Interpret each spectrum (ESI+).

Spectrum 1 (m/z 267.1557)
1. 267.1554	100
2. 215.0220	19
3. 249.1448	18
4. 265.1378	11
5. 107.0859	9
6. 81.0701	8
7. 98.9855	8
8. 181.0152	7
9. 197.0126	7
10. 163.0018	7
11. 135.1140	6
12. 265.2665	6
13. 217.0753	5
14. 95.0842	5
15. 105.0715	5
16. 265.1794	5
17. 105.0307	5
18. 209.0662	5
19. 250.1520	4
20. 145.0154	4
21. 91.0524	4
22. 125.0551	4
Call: Mass differences fit H2O to 249.1448, C5H8O4 to 135.1140. Observed at 332 s.

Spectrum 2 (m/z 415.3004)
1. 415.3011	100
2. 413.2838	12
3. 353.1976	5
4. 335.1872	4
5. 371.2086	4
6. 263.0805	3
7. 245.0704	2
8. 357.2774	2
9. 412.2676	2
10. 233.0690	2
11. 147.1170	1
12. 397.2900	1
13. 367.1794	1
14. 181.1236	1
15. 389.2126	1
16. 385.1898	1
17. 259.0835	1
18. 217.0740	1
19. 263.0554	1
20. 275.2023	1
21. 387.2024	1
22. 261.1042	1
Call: Candidate ion formulas, none certain: C25H39N2O3+ (score 0.10, explains 36%). Mass differences fit H2O to 397.2900. Observed at 333 s.

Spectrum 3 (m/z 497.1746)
1. 497.1753	100 [precursor]
2. 261.1078	22 [C13H18NaO4+]
3. 233.0773	9 [C11H14NaO4+]
4. 381.0916	8 [C19H18NaO7+ loss of C6H12O2]
5. 262.1115	4
6. 495.2900	3
7. 305.0953	2
8. 382.0968	2
9. 277.0669	2 [C12H14NaO6+]
10. 495.2494	2
11. 157.0815	2
12. 89.0595	1 [C4H9O2+]
13. 283.1710	1 [C19H23O2+]
14. 494.2760	1
15. 431.2484	1
16. 447.2390	1
17. 293.1662	1
18. 149.0588	1
19. 177.1074	1
20. 133.0857	1
21. 337.1034	1
22. 463.3577	1
Call: Ion C25H30NaO9+, likely [M+Na]+ of C25H30O9; structure open. Class: Benzene and substituted derivatives. This scan alone may not settle the call. Confidence 0.86. Observed at 335 s.

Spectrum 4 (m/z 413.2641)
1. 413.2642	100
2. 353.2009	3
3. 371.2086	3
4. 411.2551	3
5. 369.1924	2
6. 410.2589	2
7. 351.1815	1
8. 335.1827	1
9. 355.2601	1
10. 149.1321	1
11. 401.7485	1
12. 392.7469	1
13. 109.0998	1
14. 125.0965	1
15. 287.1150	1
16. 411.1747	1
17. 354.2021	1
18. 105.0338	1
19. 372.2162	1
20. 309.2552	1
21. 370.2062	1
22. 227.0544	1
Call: Ion formula C24H38NaO4+; adduct and structure open. This scan alone may not settle the call. Observed at 337 s.

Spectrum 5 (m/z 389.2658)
1. 325.2502	100 [C23H33O+ loss of CH2O2 + H2O]
2. 147.1156	68 [C11H15+]
3. 145.1005	32 [C11H13+]
4. 213.1631	29 [C16H21+ loss of C8H16O4]
5. 353.2444	28 [C24H33O2+ loss of 2 H2O]
6. 199.1478	27 [C15H19+ loss of C9H18O4]
7. 307.2391	25 [C23H31+ loss of CH6O4]
8. 326.2565	24
9. 371.2558	20 [C24H35O3+ loss of H2O]
10. 335.2346	19 [C24H31O+ loss of 3 H2O]
11. 159.1163	16 [C12H15+]
12. 133.0997	15 [C10H13+]
13. 229.1580	13 [C16H21O+ loss of C8H16O3]
14. 197.1307	13 [C15H17+ loss of C9H20O4]
15. 211.1470	13 [C16H19+ loss of C8H18O4]
16. 185.1310	13 [C14H17+]
17. 119.0844	11 [C9H11+]
18. 161.1334	11 [C12H17+]
19. 157.1001	10 [C12H13+]
20. 309.2574	10 [C23H33+ loss of CH4O4]
21. 165.1272	10 [C11H17O+]
22. 109.1003	9 [C8H13+]
Call: Ion formula C24H37O4+; adduct and structure open. Class: Steroids and steroid derivatives. This scan alone may not settle the call. Confidence 0.98. Observed at 342 s.

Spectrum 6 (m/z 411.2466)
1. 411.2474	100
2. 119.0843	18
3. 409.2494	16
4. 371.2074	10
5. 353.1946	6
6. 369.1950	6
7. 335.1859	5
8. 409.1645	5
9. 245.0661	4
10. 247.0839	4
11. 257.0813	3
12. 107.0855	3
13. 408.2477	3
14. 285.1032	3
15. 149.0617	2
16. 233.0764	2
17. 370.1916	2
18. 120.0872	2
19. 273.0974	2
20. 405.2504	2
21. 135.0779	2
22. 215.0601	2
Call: Tentative composition C24H36NaO4+. This scan alone may not settle the call. Observed at 344 s.

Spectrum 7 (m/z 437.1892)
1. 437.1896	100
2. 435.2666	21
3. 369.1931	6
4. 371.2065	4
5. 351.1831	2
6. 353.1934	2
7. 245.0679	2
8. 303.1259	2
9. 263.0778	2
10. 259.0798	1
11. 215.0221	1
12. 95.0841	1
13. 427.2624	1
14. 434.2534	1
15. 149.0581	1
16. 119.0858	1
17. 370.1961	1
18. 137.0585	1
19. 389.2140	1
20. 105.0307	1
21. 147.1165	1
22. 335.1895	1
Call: Tentative composition C24H30NaO6+. This scan alone may not settle the call. Observed at 345 s.

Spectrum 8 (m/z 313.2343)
1. 149.0584	100 [C9H9O2+ loss of C9H24O2]
2. 105.0326	41 [C7H5O+]
3. 179.1411	23
4. 277.2138	16 [C18H29O2+ loss of 2 H2O]
5. 81.0685	15 [C6H9+]
6. 147.1151	15
7. 295.2218	14
8. 95.0837	14
9. 107.0833	12
10. 105.0682	11 [C8H9+]
11. 133.0993	11
12. 121.0992	10
13. 127.1104	10 [C8H15O+ loss of C10H18O3]
14. 109.1004	10 [C8H13+]
15. 165.1250	9
16. 91.0530	8 [C7H7+]
17. 135.0798	8 [C9H11O+ loss of C9H22O3]
18. 123.1157	8 [C9H15+ loss of C9H18O4]
19. 95.0478	8 [C6H7O+]
20. 137.0958	7 [C9H13O+ loss of C9H20O3]
21. 151.1099	7
22. 111.0795	7 [C7H11O+]
Call: Ion C18H33O4+, likely [M+H]+ of C18H32O4; structure open. Confidence 0.72. Observed at 353 s.

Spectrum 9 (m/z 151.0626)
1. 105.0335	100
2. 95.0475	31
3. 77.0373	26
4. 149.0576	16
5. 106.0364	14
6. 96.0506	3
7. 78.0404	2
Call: Ion C6H7N4O+, likely [M+H]+ of C6H6N4O; structure open. This scan alone may not settle the call. Confidence 0.82. Observed at 359 s.

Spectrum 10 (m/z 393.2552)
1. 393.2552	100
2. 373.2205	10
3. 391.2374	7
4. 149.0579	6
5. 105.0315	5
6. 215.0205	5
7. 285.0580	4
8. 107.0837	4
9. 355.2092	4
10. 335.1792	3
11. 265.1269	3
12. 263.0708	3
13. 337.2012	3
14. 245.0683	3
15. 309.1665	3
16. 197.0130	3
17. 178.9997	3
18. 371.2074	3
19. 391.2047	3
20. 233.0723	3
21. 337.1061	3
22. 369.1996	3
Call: Unassigned. Observed at 367 s.

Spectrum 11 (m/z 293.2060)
1. 293.2065	100 [precursor]
2. 151.1097	50 [C8H16NaO+ loss of C8H14O2]
3. 215.0217	29
4. 95.0475	29
5. 197.0091	23
6. 105.0319	18
7. 247.0823	18
8. 249.0617	14
9. 95.0833	13
10. 81.0693	13
11. 156.9783	12
12. 192.9980	10
13. 165.1270	10
14. 178.9978	9
15. 233.0632	9
16. 223.1300	9 [C11H20NaO3+ loss of C5H10]
17. 231.0916	8
18. 149.0932	8 [C8H14NaO+ loss of C8H16O2]
19. 163.1094	8 [C9H16NaO+ loss of C7H14O2]
20. 152.1130	8
21. 81.0332	7 [C5H5O+]
22. 229.0717	7
Call: Tentative composition C16H30NaO3+. This scan alone may not settle the call. Confidence 0.67. Observed at 373 s.

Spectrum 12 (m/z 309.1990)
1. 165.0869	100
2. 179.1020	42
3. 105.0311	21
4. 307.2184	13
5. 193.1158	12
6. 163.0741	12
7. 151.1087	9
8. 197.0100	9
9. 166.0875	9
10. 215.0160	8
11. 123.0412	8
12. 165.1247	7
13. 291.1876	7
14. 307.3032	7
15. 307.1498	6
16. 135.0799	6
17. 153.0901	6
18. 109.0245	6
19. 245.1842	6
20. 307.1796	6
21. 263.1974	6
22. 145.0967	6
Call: Candidate ion formulas, none certain: C13H29N2O6+ (score 0.10, explains 66%). Observed at 388 s.

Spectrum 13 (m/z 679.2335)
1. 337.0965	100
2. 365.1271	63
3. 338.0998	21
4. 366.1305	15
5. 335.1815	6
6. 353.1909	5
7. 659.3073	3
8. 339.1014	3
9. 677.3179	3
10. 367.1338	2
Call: Candidate ion formulas, none certain: C43H35O8+ (score 0.15, explains 87%). Observed at 391 s.

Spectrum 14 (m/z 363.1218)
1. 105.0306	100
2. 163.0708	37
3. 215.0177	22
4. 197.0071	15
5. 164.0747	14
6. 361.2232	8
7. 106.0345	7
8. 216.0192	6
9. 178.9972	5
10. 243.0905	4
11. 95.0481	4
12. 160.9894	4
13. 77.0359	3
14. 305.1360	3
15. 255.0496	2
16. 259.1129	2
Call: Candidate ion formulas, none certain: C14H23N2O7S+ (score 0.17, explains 90%). Observed at 397 s.

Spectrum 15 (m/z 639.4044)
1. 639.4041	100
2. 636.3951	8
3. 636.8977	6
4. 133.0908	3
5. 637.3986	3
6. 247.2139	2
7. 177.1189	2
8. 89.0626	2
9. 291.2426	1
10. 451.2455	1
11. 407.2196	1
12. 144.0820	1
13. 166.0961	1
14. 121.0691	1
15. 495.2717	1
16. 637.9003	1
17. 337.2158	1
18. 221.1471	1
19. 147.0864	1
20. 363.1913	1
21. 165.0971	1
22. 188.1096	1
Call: Tentative composition C33H60NaO10+. This ion alone may not settle the call. Observed at 416 s.

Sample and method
Sample origin: Homo sapiens
Mass spectrometer: impact
Study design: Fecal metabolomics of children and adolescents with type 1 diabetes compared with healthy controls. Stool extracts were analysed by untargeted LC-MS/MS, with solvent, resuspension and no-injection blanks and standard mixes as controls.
Clinical group: type 1 diabetes
Material: feces
Extract: methanol-water (1:1)
Method: C18 reverse phase, positive ESI, Bruker Maxis Impact
Project: SEED Grants - - Fecal
Tags: GNPS, SEED Grants, Metabolomics, Fecal
